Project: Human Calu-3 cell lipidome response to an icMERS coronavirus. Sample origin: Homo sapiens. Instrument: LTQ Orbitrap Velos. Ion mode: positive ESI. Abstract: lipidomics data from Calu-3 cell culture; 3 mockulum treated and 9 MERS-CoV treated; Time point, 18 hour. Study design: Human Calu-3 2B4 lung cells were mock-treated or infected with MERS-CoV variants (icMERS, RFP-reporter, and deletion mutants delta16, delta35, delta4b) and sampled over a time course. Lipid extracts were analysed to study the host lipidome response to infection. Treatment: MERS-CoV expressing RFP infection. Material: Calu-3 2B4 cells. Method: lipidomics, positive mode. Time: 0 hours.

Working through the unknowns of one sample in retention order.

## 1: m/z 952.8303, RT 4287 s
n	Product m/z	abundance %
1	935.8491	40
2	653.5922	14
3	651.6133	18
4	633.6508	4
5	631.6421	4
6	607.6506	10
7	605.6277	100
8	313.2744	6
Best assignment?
Ion formula probably C61H110NO6+. A better scan would help confirm this.

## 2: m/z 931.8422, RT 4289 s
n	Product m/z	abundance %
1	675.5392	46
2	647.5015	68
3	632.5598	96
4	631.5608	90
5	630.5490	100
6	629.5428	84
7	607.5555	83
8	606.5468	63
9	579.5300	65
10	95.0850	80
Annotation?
Ion formula probably C58H111N2O6+. This ion alone may not settle the call.
Assigned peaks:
  95.0850 C7H11+
  606.5468 C38H72NO4+
  631.5608 C36H75N2O6+
  632.5598 C40H74NO4+

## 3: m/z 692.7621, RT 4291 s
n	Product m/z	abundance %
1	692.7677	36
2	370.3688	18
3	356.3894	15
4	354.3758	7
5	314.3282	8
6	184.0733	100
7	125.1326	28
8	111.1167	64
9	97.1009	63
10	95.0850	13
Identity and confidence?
Low-mass fragments fit 125.1326 C9H17+, 111.1167 C8H15+, 97.1009 C7H13+, 95.0850 C7H11+. Formula: undetermined. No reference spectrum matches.

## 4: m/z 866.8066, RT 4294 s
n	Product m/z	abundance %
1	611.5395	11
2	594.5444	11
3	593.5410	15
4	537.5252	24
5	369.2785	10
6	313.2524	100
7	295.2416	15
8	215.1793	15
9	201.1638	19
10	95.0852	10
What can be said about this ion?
Ion formula probably C54H106NO6+.

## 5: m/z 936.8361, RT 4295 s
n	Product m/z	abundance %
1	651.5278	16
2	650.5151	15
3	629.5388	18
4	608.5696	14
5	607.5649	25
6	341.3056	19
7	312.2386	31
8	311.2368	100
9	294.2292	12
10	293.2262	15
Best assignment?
Ion formula probably C61H110NO5+.
Assigned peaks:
  293.2262 C22H29+
  311.2368 C22H31O+
  341.3056 C21H41O3+
  607.5649 C39H75O4+
  629.5388 C40H71NO4+•

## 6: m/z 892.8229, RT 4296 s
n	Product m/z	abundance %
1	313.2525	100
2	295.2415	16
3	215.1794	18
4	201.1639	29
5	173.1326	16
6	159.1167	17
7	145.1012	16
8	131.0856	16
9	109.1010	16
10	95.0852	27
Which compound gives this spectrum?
Ion formula probably C56H108NO6+.

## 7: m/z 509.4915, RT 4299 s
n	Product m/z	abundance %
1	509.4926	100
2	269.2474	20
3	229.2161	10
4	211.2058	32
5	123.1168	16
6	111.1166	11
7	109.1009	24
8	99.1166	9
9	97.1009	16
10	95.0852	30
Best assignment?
Ion formula probably C33H65O3+.
Assigned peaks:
  95.0852 C7H11+
  97.1009 C7H13+
  99.1166 C7H15+
  109.1009 C8H13+
  111.1166 C8H15+
  123.1168 C9H15+
  211.2058 C14H27O+
  229.2161 C14H29O2+
  269.2474 C17H33O2+
  509.4926 C33H65O3+ precursor

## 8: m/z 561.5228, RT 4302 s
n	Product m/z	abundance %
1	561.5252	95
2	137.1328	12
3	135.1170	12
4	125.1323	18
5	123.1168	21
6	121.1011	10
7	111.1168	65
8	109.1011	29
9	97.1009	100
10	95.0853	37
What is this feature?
Formula candidates: C37H69O3+ 0.87. Assuming C37H69O3+: peaks explained: 137.1328 C10H17+, 135.1170 C10H15+, 125.1323 C9H17+, 123.1168 C9H15+, 121.1011 C9H13+, 111.1168 C8H15+, 109.1011 C8H13+, 97.1009 C7H13+, 95.0853 C7H11+. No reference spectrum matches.

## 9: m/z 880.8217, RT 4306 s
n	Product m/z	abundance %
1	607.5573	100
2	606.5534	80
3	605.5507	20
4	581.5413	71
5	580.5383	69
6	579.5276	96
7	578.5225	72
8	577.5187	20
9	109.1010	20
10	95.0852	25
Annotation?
Ion formula probably C55H108NO6+. What was isolated is the M+2 isotope of that ion.

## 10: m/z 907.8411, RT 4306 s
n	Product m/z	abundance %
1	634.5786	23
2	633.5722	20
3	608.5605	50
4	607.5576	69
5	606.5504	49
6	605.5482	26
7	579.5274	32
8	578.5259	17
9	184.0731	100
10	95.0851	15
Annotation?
Low-mass fragments fit 95.0851 C7H11+. Formula: undetermined. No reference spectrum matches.

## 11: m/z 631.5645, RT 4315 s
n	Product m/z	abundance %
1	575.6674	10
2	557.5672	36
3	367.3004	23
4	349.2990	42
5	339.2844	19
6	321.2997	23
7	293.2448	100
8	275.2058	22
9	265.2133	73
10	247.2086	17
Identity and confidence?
Ion formula C41H75O4+; adduct and structure open. A better scan would help confirm this.

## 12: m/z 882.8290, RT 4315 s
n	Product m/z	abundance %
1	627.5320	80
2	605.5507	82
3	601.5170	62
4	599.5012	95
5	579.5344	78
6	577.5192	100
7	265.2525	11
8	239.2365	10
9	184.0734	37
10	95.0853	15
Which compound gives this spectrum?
Low-mass fragments fit 95.0853 C7H11+. Formula: undetermined. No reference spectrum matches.

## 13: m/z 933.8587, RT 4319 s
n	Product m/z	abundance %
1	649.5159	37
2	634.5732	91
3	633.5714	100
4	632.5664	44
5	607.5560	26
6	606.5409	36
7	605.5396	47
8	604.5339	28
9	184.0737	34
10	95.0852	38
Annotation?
Low-mass fragments fit 95.0852 C7H11+. Formula: undetermined. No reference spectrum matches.

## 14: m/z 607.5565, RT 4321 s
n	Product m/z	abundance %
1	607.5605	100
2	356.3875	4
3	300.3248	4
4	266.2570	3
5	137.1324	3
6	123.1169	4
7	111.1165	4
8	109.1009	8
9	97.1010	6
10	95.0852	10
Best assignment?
Low-mass fragments fit 137.1324 C10H17+, 123.1169 C9H15+, 111.1165 C8H15+, 109.1009 C8H13+, 97.1010 C7H13+, 95.0852 C7H11+. Formula candidates: C41H71N2O+ 0.19. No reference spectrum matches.

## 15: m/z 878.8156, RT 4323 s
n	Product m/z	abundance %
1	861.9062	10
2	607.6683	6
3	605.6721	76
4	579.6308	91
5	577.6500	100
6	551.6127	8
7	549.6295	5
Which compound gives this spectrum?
Ion formula probably C55H108NO6+.
Assigned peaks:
  551.6127 C38H79O+

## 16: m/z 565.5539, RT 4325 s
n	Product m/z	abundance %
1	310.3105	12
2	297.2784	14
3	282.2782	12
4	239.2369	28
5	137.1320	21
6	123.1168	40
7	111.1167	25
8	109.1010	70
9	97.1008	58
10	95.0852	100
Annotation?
Formula candidates: C37H73O3+ 0.78. The first would be C37H72O3 as [M+H]+. Assuming C37H73O3+: fragment formulas: 297.2784 C19H37O2+, 239.2369 C16H31O+, 137.1320 C10H17+, 123.1168 C9H15+, 111.1167 C8H15+, 109.1010 C8H13+, 97.1008 C7H13+, 95.0852 C7H11+. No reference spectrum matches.

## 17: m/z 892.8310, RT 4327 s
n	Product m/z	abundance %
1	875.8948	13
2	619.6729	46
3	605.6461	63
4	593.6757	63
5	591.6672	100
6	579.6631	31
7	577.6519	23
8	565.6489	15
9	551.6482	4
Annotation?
Ion formula probably C56H110NO6+.
Assigned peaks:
  619.6729 C43H87O+

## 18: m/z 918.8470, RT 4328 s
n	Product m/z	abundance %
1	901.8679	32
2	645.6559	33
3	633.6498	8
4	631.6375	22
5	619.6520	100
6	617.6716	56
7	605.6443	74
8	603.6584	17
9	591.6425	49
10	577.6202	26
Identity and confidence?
Ion formula probably C58H112NO6+.

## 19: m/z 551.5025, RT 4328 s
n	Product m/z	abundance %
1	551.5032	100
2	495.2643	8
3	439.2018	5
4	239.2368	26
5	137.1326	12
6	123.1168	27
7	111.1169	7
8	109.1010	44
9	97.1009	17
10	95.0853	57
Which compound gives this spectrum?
Ion formula C35H67O4+; adduct and structure open. Likely class: Glycerolipids.
Assigned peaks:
  95.0853 C7H11+
  97.1009 C7H13+
  109.1010 C8H13+
  111.1169 C8H15+
  123.1168 C9H15+
  137.1326 C10H17+
  239.2368 C16H31O+
  551.5032 C35H67O4+ precursor

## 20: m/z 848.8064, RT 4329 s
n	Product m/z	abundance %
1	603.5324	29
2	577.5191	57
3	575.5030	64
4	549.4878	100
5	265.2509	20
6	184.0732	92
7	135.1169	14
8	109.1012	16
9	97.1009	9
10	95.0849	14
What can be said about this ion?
Low-mass fragments fit 135.1169 C10H15+, 109.1012 C8H13+, 97.1009 C7H13+, 95.0849 C7H11+. Formula: undetermined. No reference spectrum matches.

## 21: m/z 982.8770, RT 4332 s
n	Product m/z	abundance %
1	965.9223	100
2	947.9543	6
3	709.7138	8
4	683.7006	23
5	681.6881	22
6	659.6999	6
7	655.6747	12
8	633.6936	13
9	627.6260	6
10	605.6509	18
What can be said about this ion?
Ion formula probably C63H116NO6+. A better scan would help confirm this. Much of the strong signal is not assigned to this ion.

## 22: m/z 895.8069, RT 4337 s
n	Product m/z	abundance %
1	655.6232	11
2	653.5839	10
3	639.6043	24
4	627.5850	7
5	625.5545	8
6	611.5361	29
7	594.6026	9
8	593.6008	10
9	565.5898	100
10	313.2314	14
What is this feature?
Likely formula C59H106O5 ([M+H]+, ion C59H107O5+). Likely class: Glycerolipids. A better scan would help confirm this.
Assigned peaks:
  565.5898 C38H77O2+
  593.6008 C43H77+
  625.5545 C42H73O3+
  639.6043 C44H79O2+
  653.5839 C44H77O3+
  655.6232 C41H83O5+

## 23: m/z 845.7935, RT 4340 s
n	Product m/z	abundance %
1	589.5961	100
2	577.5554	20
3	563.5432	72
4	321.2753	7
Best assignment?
Ion formula probably C55H105O5+. A better scan would help confirm this.

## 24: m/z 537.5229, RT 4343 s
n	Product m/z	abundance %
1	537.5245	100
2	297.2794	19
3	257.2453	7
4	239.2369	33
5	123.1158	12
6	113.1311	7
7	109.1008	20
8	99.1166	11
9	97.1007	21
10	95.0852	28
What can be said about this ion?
Ion formula probably C35H69O3+.
Assigned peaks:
  95.0852 C7H11+
  97.1007 C7H13+
  99.1166 C7H15+
  109.1008 C8H13+
  123.1158 C9H15+
  239.2369 C16H31O+
  297.2794 C19H37O2+
  537.5245 C35H69O3+ precursor

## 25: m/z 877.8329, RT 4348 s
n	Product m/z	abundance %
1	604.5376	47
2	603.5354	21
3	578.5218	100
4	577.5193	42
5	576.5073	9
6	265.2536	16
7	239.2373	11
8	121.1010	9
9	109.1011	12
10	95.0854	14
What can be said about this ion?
Low-mass fragments fit 121.1010 C9H13+, 109.1011 C8H13+, 95.0854 C7H11+. Formula: undetermined. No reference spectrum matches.

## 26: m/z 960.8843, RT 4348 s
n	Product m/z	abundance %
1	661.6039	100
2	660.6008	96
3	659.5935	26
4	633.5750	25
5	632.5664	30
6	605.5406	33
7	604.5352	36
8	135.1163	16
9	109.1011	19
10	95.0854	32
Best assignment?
Ion formula C61H116NO6+; adduct and structure open. What was isolated is the M+2 isotope of that ion.

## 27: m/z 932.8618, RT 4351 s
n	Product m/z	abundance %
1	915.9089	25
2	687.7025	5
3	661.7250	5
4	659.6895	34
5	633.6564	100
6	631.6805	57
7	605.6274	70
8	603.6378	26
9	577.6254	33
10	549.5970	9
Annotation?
Ion formula probably C59H114NO6+.

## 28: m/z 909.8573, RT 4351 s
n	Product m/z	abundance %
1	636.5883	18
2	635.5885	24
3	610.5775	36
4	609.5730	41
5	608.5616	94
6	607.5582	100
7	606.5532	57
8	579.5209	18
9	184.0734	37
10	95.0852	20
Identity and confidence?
Low-mass fragments fit 95.0852 C7H11+. Formula: undetermined. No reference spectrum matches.

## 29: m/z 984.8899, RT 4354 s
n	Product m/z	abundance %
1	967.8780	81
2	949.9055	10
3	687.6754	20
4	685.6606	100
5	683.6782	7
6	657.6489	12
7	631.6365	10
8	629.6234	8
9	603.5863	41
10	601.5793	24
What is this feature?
Ion formula probably C63H118NO6+. A better scan would help confirm this.

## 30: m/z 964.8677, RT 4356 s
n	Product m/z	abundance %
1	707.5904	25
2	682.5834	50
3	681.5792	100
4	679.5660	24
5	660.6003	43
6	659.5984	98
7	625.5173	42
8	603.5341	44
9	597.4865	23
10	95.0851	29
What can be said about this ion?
Ion formula probably C63H114NO5+. A better scan would help confirm this.
Assigned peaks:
  95.0851 C7H11+
  597.4865 C39H65O4+
  603.5341 C39H71O4+
  625.5173 C41H69O4+
  659.5984 C43H79O4+
  679.5660 C45H75O4+
  681.5792 C45H77O4+

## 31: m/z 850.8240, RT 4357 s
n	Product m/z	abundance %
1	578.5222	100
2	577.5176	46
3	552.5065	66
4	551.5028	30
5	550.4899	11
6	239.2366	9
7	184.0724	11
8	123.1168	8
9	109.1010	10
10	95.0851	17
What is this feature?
Ion formula probably C54H108NO5+.

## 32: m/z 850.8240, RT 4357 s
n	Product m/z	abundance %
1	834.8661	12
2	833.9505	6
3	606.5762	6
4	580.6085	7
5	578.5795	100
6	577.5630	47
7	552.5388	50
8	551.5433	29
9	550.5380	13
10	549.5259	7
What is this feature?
Ion formula probably C54H108NO5+. A better scan would help confirm this.

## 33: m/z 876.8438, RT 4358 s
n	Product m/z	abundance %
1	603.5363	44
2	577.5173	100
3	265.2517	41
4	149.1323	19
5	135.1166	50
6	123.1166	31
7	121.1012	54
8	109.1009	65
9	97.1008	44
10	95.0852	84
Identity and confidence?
Low-mass fragments fit 149.1323 C11H17+, 135.1166 C10H15+, 123.1166 C9H15+, 121.1012 C9H13+, 109.1009 C8H13+, 97.1008 C7H13+, 95.0852 C7H11+. Formula: undetermined. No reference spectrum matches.

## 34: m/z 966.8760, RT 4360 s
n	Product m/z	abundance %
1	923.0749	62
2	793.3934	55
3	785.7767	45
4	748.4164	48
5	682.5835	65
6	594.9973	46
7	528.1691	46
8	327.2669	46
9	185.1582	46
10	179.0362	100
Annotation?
Ion formula probably C63H114NO5+. What was isolated is the M+2 isotope of that ion.
